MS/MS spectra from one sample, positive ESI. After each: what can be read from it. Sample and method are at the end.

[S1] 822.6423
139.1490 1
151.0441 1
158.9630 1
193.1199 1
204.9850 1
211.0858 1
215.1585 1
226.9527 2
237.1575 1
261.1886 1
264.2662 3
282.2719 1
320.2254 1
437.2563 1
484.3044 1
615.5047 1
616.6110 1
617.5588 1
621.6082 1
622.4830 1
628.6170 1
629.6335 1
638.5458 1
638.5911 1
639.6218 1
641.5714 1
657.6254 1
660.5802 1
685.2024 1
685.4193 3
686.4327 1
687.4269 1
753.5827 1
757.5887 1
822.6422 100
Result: Ion formula probably C46H89NNaO9+. This scan alone may not settle the call. Elutes at 600 s.

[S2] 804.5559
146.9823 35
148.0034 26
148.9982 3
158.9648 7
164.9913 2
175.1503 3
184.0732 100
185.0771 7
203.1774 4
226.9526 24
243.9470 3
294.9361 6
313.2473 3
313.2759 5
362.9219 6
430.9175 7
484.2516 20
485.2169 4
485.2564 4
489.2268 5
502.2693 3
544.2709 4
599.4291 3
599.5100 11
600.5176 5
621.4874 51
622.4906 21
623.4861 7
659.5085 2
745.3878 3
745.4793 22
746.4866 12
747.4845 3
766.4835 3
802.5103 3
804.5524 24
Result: Probably PC 38:7, C46H78NO8P, as [M+H]+. Elutes at 731 s.
Peak formulas, by exact mass: 804.5524 C46H79NO8P+ precursor; 746.4866 C43H71O8P+•; 745.4793 C43H70O8P+ (loss of C3H9N); 313.2759 C19H37O3+; 184.0732 C5H15NO4P+

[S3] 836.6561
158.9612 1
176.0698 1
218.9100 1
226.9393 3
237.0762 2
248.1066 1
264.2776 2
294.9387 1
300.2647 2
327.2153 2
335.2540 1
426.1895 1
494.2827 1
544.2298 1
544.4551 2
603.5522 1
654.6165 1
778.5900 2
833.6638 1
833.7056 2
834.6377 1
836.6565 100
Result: Ion formula probably C47H91NNaO9+. Another ion of the same compound would help confirm this. Elutes at 626 s.

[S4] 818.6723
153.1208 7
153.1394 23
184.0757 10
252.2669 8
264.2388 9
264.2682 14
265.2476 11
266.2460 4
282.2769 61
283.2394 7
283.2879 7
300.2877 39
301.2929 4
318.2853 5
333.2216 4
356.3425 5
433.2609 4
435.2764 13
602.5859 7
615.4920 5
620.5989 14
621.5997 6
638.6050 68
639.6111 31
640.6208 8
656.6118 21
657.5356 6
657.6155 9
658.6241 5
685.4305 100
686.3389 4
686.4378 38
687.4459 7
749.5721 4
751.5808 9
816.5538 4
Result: Ion formula probably C46H92NO10+. Elutes at 585 s.

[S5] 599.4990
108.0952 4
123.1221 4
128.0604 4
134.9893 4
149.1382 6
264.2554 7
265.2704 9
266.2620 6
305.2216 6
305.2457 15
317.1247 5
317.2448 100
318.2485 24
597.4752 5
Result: Ion C37H68NaO4+, likely [M+Na]+ of C37H68O4; structure open. Elutes at 633 s.
Ranked candidates for C37H68O4 [M+Na]+: 8-[(Z)-octadec-9-enoyl]oxynonadec-9-enoic acid, CCCCCCCCC=CCCCCCCCC(=O)OC(C=CCCCCCCCCC)CCCCCCC(=O)O 0.19; methyl (Z,12R)-12-[(Z)-octadec-9-enoyl]oxyoctadec-9-enoate, CCCCCCCCC=CCCCCCCCC(=O)OC(CC=CCCCCCCCC(=O)OC)CCCCCC 0.09; 9-[(9Z,12Z)-nonadeca-9,12-dienoyl]oxyoctadecanoic acid, CCCCCCC=CCC=CCCCCCCCC(=O)OC(CCCCCCCCC)CCCCCCCC(=O)O 0.05; none of these 0.67
Peak formulas, by exact mass: 317.2448 C19H34NaO2+; 305.2457 C18H34NaO2+

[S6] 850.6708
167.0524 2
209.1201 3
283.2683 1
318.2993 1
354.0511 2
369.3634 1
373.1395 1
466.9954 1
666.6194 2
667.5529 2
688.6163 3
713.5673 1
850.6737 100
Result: A weak lead: PC O-42:5, C50H92NO7P, [M+H]+. This scan alone may not settle the call. Elutes at 654 s.
Peak formulas, by exact mass: 850.6737 C50H93NO7P+ precursor; 666.6194 C45H80NO2+ (loss of C5H13O5P); 373.1395 C17H26O7P+; 318.2993 C18H40NO3+; 209.1201 C15H15N+•

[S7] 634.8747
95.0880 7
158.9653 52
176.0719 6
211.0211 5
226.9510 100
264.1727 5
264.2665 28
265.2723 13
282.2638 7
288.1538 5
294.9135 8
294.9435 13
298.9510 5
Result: Likely inorganic or metal-containing ion. This scan alone may not settle the call. Elutes at 725 s.

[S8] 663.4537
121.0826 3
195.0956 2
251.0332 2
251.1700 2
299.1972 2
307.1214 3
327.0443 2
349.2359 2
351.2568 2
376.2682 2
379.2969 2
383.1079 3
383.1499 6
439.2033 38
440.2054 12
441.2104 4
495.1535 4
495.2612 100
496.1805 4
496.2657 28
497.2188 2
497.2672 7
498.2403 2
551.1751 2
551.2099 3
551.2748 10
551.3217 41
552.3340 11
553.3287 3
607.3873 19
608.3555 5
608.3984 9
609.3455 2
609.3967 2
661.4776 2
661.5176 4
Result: The ion is C42H64O4P+. This scan alone may not settle the call. Elutes at 587 s.

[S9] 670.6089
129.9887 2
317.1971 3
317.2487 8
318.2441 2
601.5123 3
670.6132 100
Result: The ion is C42H81NNaO3+. Another ion of the same compound would help confirm this. Elutes at 683 s.

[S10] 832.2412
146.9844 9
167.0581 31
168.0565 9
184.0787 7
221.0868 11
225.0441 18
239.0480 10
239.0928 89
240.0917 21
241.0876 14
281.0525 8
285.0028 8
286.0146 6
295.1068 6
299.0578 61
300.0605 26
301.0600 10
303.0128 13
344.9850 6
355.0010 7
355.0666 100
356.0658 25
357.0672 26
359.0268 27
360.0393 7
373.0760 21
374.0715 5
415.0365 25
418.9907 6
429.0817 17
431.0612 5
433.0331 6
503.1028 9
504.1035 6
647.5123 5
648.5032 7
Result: Likely siloxane background ion. Elutes at 711 s.

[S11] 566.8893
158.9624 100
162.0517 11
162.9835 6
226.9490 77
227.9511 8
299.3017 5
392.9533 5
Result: Likely salt cluster ion: C8O8F12Na5+. Elutes at 725 s.

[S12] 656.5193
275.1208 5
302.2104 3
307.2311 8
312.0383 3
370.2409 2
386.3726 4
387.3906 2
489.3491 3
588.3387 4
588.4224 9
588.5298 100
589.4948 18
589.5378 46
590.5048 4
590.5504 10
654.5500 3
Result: Likely inorganic or metal-containing ion. Elutes at 592 s.

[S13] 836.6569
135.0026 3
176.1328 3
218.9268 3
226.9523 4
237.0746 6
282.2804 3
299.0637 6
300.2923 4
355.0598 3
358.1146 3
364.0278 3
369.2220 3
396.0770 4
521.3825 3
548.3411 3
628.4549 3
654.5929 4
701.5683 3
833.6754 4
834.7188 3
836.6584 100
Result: Ion formula probably C47H91NNaO9+. Another ion of the same compound would help confirm this. Elutes at 622 s.

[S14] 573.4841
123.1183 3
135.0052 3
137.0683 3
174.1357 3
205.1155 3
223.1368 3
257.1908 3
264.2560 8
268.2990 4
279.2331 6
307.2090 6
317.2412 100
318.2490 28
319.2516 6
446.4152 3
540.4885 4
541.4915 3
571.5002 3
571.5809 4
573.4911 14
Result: Ion formula probably C35H66NaO4+. This scan alone may not settle the call. Some main peaks are unassigned, so the spectrum may be mixed. Elutes at 633 s.

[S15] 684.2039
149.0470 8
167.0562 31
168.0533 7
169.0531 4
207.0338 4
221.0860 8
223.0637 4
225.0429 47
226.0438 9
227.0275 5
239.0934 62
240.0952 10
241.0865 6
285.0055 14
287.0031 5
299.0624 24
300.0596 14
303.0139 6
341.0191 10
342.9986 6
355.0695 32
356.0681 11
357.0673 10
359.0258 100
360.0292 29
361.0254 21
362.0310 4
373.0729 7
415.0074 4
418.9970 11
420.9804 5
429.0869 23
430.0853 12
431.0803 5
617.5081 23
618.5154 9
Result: Likely siloxane background ion. Elutes at 611 s.

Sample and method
Source given for the study: animalia
Acquired on: maXis
Preparation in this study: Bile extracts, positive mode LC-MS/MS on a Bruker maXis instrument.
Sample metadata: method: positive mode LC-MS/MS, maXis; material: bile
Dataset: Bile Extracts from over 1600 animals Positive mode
